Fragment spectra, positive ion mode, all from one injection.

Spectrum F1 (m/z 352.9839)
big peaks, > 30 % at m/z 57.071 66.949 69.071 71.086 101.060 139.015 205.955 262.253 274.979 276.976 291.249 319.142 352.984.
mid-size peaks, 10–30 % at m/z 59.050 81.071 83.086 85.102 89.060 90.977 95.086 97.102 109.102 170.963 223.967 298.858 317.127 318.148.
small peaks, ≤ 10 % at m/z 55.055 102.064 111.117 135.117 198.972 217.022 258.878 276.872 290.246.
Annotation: By mass alone: 135.117 C10H15+, 111.117 C8H15+, 109.102 C8H13+, 101.060 C5H9O2+, 97.102 C7H13+, 95.086 C7H11+, 89.060 C4H9O2+, 85.102 C6H13+, 83.086 C6H11+. Formula: undetermined. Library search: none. tR 53.3 min.

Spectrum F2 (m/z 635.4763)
big peaks, > 30 % at m/z 284.258 494.457 [C31H60NO3+].
mid-size peaks, 10–30 % at m/z 90.977 270.243 [C16H32NO2+] 495.460.
small peaks, ≤ 10 % at m/z 59.050 [C3H7O+] 89.060 256.227 309.205 366.780.
Annotation: Probably PE-Cer 31:1;O3, C33H67N2O7P, as [M+H]+. (p = 0.73). tR 53.3 min.

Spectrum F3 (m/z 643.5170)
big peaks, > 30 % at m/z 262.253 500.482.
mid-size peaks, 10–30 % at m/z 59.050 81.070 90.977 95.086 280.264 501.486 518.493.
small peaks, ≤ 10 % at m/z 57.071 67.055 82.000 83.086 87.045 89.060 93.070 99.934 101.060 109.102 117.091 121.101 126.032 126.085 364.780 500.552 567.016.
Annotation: Ion formula C36H72N2O5P+; adduct and structure open. tR 53.3 min.

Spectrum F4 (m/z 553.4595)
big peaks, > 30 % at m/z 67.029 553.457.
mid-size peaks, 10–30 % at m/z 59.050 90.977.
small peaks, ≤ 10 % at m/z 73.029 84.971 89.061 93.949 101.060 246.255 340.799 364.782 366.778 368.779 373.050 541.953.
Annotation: By mass alone: 101.060 C5H9O2+, 73.029 C3H5O2+, 67.029 C3H3N2+. Formula: undetermined. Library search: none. tR 53.3 min.

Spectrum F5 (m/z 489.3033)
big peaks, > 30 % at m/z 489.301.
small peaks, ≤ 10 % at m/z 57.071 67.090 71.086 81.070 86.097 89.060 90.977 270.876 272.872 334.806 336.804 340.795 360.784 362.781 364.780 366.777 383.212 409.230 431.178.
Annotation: By mass alone: 89.060 C4H9O2+, 86.097 C5H12N+, 81.070 C6H9+, 71.086 C5H11+, 57.071 C4H9+. Formula: undetermined. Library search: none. tR 53.3 min.

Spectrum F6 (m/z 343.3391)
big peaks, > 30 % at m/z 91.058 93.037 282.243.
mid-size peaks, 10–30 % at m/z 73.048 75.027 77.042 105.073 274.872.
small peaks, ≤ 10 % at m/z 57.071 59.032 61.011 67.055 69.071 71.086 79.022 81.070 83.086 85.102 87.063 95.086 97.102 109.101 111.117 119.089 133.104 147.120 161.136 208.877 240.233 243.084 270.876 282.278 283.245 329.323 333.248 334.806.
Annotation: By mass alone: 97.102 C7H13+, 71.086 C5H11+. Formula: undetermined. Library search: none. tR 53.3 min.

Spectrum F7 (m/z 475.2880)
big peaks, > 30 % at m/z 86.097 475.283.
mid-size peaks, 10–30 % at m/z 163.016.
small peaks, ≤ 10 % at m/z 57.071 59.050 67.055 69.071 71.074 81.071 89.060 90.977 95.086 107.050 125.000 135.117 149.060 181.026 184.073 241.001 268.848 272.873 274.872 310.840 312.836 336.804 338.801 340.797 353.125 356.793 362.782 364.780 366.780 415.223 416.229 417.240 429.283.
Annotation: Losses from the precursor: CH2O2 to 429.283. By mass alone: 107.050 C7H7O+, 95.086 C7H11+, 89.060 C4H9O2+, 86.097 C5H12N+, 81.071 C6H9+. Formula: undetermined. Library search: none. tR 53.3 min.

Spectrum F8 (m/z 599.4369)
big peaks, > 30 % at m/z 59.050 [C3H7O+].
mid-size peaks, 10–30 % at m/z 57.034 [C3H5O+] 66.892 89.060 [C4H9O2+] 90.977 101.060 [C5H9O2+] 117.091 [C6H13O2+].
small peaks, ≤ 10 % at m/z 57.071 71.086 80.949 95.085 115.076.
Annotation: Tentatively CC(O)COC(C)COC(C)COC(C)COC(C)COCC(C)OCC(C)OCC(C)OCC(C)OCC(C)O or a related isomer (C30H62O11, [M+H]+). Likely class: Organooxygen compounds. (p = 0.52). tR 53.3 min.
Possible structures for C30H62O11 [M+H]+ (probability): PPG (10), CC(O)COC(C)COC(C)COC(C)COC(C)COC(C)COC(C)COC(C)COC(C)COC(C)CO: 30%; CC(O)COC(C)COC(C)COC(C)COC(C)COCC(C)OCC(C)OCC(C)OCC(C)OCC(C)O: 13%; not listed: 57%

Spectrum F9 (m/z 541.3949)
big peaks, > 30 % at m/z 59.050 [C3H7O+].
mid-size peaks, 10–30 % at m/z 57.034 [C3H5O+] 101.060 [C5H9O2+] 117.091 [C6H13O2+].
small peaks, ≤ 10 % at m/z 71.086 87.045 89.060 [C4H9O2+] 90.977 115.076 133.086 [C6H13O3+] 274.955 342.796 364.781 366.775 368.778 513.104.
Annotation: Tentatively PPG (9), CC(O)COC(C)COC(C)COC(C)COC(C)COC(C)COC(C)COC(C)COC(C)CO (C27H56O10, [M+H]+). Likely class: Organooxygen compounds. (p = 0.63). tR 53.3 min.
Possible structures for C27H56O10 [M+H]+ (probability): PPG (9), CC(O)COC(C)COC(C)COC(C)COC(C)COC(C)COC(C)COC(C)COC(C)CO: 63%; not listed: 37%

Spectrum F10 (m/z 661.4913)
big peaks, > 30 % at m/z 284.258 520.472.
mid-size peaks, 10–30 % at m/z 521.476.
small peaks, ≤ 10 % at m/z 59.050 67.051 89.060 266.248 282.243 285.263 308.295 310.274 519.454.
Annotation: Likely formula C35H69N2O7P ([M+H]+, ion C35H70N2O7P+). tR 53.3 min.

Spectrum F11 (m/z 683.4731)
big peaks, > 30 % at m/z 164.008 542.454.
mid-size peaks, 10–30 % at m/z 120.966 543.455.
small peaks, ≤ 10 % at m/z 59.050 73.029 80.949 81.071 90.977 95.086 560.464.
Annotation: Ion formula C35H69N2NaO7P+; adduct and structure open. tR 53.4 min.

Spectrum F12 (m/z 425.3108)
big peaks, > 30 % at m/z 59.050 [C3H7O+].
mid-size peaks, 10–30 % at m/z 57.034 [C3H5O+] 101.060 [C5H9O2+] 117.091 [C6H13O2+].
small peaks, ≤ 10 % at m/z 57.071 [C4H9+] 69.070 71.086 81.070 83.086 85.101 86.097 89.060 95.086 99.081 109.101 115.075 175.132 212.905 230.915 256.895 266.248 274.904 336.802 365.193 411.259.
Annotation: Likely PPG (7), CC(O)COC(C)COC(C)COC(C)COC(C)COC(C)COC(C)CO or a close isomer (C21H44O8, [M+H]+). Likely class: Organooxygen compounds. (p = 0.85). tR 53.4 min.
Possible structures for C21H44O8 [M+H]+ (probability): PPG (7), CC(O)COC(C)COC(C)COC(C)COC(C)COC(C)COC(C)CO: 16%; CC(O)COCC(C)OCC(C)OCC(C)OCC(C)OCC(C)OCC(C)O: 5%; not listed: 79%

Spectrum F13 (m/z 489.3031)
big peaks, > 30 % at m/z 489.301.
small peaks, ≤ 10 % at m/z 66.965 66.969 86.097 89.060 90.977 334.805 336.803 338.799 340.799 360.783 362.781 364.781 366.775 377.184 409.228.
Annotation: By mass alone: 89.060 C4H9O2+, 86.097 C5H12N+. Formula: undetermined. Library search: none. tR 53.4 min.

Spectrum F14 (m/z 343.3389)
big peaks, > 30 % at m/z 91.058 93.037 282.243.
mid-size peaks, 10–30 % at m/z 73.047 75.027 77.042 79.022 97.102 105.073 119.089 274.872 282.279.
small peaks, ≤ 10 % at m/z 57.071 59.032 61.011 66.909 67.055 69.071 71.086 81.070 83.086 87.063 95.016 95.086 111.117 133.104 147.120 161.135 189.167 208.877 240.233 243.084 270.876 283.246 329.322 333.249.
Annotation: By mass alone: 111.117 C8H15+, 97.102 C7H13+, 83.086 C6H11+, 81.070 C6H9+, 71.086 C5H11+, 69.071 C5H9+. Formula: undetermined. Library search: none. tR 53.4 min.

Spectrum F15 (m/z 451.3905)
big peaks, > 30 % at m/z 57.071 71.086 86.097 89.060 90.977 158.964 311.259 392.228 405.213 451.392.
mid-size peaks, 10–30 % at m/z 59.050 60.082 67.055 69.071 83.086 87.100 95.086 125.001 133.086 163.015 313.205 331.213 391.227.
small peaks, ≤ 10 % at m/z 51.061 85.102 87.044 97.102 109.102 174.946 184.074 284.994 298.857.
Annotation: By mass alone: 133.086 C6H13O3+, 109.102 C8H13+, 97.102 C7H13+, 95.086 C7H11+, 89.060 C4H9O2+, 87.044 C4H7O2+, 86.097 C5H12N+, 83.086 C6H11+, 67.055 C5H7+. Formula: undetermined. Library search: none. tR 53.4 min.

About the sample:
Organism or sample type: Bathymodiolus brooksi
Mass spectrometer: Q Exactive
Preparation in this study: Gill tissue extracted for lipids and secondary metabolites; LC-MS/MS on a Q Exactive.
Sample metadata: material: gill tissue
Data set: Bathymodiolus comp
